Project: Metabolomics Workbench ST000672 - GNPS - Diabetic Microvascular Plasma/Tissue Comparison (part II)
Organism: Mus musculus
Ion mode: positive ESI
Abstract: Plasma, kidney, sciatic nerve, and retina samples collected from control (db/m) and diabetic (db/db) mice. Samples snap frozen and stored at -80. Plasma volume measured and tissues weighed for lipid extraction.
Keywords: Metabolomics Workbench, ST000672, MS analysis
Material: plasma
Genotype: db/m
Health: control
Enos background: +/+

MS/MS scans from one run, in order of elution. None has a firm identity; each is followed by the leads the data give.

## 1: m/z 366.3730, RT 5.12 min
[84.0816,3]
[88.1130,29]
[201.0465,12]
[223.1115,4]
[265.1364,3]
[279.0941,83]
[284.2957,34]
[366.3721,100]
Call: Ion formula C24H48NO+; adduct and structure open.

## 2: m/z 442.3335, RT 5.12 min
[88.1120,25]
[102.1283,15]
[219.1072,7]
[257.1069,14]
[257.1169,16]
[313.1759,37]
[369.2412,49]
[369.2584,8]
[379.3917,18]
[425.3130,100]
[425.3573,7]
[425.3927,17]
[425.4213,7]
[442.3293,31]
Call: By mass alone: 102.1283 C6H16N+, 88.1120 C5H14N+. No confident formula. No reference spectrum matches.

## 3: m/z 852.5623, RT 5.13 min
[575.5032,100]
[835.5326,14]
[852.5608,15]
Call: Ion C43H83NO13P+, likely [M+NH4]+ of C43H79O13P; structure open.
Peak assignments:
- 575.5032: C37H67O4+
- 835.5326: C43H80O13P+ loss of NH3
- 852.5608: C43H83NO13P+ precursor

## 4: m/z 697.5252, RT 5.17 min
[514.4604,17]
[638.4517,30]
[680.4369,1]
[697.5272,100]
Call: Probably SM 32:1;O2, C37H75N2O6P, as [M+Na]+.
Peak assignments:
- 638.4517: C34H66NNaO6P+ loss of C3H9N
- 697.5272: C37H75N2NaO6P+ precursor

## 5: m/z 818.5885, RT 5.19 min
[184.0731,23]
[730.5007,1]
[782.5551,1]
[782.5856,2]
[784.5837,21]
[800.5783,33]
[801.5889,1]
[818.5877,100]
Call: A weak lead: PC 36:2;O2, C44H84NO10P, [M+H]+.
Peak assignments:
- 184.0731: C5H15NO4P+
- 800.5783: C44H83NO9P+ loss of H2O
- 818.5877: C44H85NO10P+ precursor

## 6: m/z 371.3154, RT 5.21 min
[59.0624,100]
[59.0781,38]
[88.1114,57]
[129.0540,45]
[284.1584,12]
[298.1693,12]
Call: Reads as siloxane background ion. A better scan would help confirm this.

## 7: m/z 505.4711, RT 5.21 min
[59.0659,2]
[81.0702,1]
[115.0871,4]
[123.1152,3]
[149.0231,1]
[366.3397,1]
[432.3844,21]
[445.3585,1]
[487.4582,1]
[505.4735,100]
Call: Formula candidates: C32H61N2O2+, score 0.64. If right, neutral C32H60N2O2, [M+H]+. If C32H61N2O2+: fragments: 432.3844 C28H50NO2+, 366.3397 C23H44NO2+, 115.0871 C5H11N2O+, 81.0702 C6H9+. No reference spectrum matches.

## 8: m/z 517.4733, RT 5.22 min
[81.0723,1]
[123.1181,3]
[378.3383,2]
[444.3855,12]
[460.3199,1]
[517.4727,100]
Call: Formula candidates: C33H61N2O2+, score 0.75. If right, neutral C33H60N2O2, [M+H]+. If C33H61N2O2+: fragment formulas: 444.3855 C29H50NO2+, 378.3383 C24H44NO2+, 123.1181 C9H15+. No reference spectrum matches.

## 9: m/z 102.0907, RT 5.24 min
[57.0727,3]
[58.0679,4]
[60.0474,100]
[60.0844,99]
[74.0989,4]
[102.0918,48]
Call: Tentative composition C5H12NO+.

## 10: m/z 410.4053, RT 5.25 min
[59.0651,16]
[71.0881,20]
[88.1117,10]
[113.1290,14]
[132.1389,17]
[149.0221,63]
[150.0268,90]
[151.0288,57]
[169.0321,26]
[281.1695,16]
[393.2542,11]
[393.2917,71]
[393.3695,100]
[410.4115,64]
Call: By mass alone: 132.1389 C7H18NO+, 88.1117 C5H14N+. No confident formula. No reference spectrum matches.

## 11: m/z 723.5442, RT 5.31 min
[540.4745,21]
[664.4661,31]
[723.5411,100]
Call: A weak lead: SM 34:2;O2, C39H77N2O6P, [M+Na]+.
Peak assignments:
- 664.4661: C36H68NNaO6P+ loss of C3H9N
- 723.5411: C39H77N2NaO6P+ precursor

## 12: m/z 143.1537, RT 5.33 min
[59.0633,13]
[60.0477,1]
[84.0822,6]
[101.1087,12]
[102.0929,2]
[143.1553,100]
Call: Ion C8H19N2+, likely [M+H]+ of C8H18N2; structure open.
Ranked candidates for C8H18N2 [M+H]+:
- N,N'-di(propan-2-yl)ethene-1,2-diamine, CC(C)NC=CNC(C)C 0.06
- N,N'-di(propan-2-yl)ethanimidamide, CC(=NC(C)C)NC(C)C 0.06
- something else 0.88
Peak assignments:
- 84.0822: C5H10N+ loss of C3H9N
- 101.1087: C5H13N2+ loss of C3H6
- 143.1553: C8H19N2+ precursor

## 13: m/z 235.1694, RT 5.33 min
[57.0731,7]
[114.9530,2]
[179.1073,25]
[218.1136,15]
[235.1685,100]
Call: [M+H]+ of C15H22O2; a weak lead is 3,5-Ditert-butyl-4-hydroxybenzaldehyde, CC(C)(C)c1cc(C=O)cc(C(C)(C)C)c1O or something close to it.
Ranked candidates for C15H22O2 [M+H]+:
- 3,5-Ditert-butyl-4-hydroxybenzaldehyde, CC(C)(C)c1cc(C=O)cc(C(C)(C)C)c1O 0.50
- 3,5-Di-tert-butylsalicylaldehyde, CC(C)(C)c1cc(C=O)c(O)c(C(C)(C)C)c1 0.06
- something else 0.44
Peak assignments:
- 179.1073: C11H15O2+ loss of C4H8
- 235.1685: C15H23O2+ precursor

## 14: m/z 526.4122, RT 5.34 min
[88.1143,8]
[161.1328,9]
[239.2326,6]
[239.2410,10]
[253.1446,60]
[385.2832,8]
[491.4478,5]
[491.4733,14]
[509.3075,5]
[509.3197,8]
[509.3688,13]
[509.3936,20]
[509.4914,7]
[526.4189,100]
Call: By mass alone: 161.1328 C12H17+. No confident formula. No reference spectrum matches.

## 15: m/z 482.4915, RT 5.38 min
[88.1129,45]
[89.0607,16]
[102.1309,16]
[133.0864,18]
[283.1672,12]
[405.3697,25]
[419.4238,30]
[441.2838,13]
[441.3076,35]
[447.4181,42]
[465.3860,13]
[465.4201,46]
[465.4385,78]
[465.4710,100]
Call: By mass alone: 89.0607 C4H9O2+, 88.1129 C5H14N+. No confident formula. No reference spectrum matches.

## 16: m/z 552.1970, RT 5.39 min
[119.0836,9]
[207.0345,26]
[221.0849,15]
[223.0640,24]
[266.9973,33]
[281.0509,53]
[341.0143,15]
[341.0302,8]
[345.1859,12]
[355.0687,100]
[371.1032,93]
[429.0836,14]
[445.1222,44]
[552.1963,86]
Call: No confident formula. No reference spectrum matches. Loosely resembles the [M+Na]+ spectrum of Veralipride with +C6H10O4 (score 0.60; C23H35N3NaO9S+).

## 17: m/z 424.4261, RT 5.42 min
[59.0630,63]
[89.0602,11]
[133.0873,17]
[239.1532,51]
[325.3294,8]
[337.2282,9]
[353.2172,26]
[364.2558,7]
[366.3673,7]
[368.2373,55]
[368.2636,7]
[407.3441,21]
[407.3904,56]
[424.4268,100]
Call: By mass alone: 89.0602 C4H9O2+. No confident formula. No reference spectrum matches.

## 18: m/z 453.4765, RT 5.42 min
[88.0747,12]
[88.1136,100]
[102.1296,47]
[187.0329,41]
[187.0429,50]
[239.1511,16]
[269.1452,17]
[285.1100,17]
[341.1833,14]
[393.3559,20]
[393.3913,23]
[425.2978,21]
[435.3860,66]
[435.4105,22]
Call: By mass alone: 88.1136 C5H14N+, 88.0747 C4H10NO+. No confident formula. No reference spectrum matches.

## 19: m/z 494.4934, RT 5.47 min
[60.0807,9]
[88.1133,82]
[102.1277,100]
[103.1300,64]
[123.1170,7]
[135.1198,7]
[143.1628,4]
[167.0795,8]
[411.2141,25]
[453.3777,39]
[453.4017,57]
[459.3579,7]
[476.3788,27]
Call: By mass alone: 123.1170 C9H15+, 102.1277 C6H16N+, 88.1133 C5H14N+, 60.0807 C3H10N+. No confident formula. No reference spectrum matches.

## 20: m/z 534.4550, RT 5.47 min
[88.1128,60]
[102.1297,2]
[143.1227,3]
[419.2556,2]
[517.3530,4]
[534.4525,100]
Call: By mass alone: 88.1128 C5H14N+. Formula candidates: C33H60NO4+, score 0.18. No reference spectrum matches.

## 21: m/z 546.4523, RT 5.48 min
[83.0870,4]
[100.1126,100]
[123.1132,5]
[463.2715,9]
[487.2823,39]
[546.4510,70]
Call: Tentative composition C34H60NO4+.
Peak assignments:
- 100.1126: C6H14N+
- 546.4510: C34H60NO4+ precursor

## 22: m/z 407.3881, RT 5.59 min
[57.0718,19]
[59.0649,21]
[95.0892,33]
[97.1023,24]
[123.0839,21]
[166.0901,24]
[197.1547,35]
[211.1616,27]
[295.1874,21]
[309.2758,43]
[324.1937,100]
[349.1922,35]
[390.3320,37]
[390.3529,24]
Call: By mass alone: 97.1023 C7H13+. No confident formula. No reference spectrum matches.

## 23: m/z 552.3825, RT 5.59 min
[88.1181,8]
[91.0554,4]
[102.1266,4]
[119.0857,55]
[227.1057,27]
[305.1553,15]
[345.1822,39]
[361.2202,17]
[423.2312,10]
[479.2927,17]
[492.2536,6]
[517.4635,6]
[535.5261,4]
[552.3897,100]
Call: By mass alone: 119.0857 C9H11+, 91.0554 C7H7+. No confident formula. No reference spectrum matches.

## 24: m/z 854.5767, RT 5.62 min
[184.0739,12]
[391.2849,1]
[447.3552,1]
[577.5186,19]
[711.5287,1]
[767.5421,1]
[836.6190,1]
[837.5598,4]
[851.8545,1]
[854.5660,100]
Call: Tentative composition C43H85NO13P+.
Peak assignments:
- 184.0739: C5H15NO4P+
- 391.2849: C24H39O4+
- 577.5186: C37H69O4+

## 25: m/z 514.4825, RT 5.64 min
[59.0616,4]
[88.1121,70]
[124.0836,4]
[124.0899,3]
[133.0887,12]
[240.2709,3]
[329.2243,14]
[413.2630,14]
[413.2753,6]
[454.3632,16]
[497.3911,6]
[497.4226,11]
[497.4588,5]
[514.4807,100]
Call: Formula candidates: C31H64NO4+, score 0.56. If C31H64NO4+: fragments: 497.4588 C31H61O4+, 240.2709 C16H34N+. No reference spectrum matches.

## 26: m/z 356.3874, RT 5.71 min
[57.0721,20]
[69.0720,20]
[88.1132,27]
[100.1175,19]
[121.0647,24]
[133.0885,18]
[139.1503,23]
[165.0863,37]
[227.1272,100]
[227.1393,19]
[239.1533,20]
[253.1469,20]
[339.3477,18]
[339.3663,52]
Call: By mass alone: 88.1132 C5H14N+. No confident formula. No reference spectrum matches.

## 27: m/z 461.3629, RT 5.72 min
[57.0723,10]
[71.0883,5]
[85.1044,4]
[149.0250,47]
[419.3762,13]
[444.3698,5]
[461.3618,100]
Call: Ion C29H49O4+, likely [M+H]+ of C29H48O4; structure open.
Ranked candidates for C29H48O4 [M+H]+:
- 1-O-decyl 2-O-undecyl benzene-1,2-dicarboxylate, CCCCCCCCCCCOC(=O)c1ccccc1C(=O)OCCCCCCCCCC 0.16
- 2-henicosoxycarbonylbenzoic acid, CCCCCCCCCCCCCCCCCCCCCOC(=O)c1ccccc1C(=O)O 0.13
- 1-O-octyl 2-O-tridecyl benzene-1,2-dicarboxylate, CCCCCCCCCCCCCOC(=O)c1ccccc1C(=O)OCCCCCCCC 0.13
- CC(C)CCCCCCCCOC(=O)c1ccccc1C(=O)OCCCCCCCC(C)C 0.06
- something else 0.52
Peak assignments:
- 149.0250: C8H5O3+
- 461.3618: C29H49O4+ precursor

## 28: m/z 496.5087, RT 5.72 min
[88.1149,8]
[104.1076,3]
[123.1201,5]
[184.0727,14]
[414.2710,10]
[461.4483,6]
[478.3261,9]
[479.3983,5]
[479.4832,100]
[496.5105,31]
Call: Tentative composition C32H66NO2+. A better scan would help confirm this.
Peak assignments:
- 479.4832: C32H63O2+ loss of NH3
- 496.5105: C32H66NO2+ precursor

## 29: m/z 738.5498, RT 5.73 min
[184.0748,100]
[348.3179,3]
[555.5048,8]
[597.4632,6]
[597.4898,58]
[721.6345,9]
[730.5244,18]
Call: Formula candidates: C42H76NO9+, score 0.20; C42H77NO7P+, score 0.08. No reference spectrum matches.
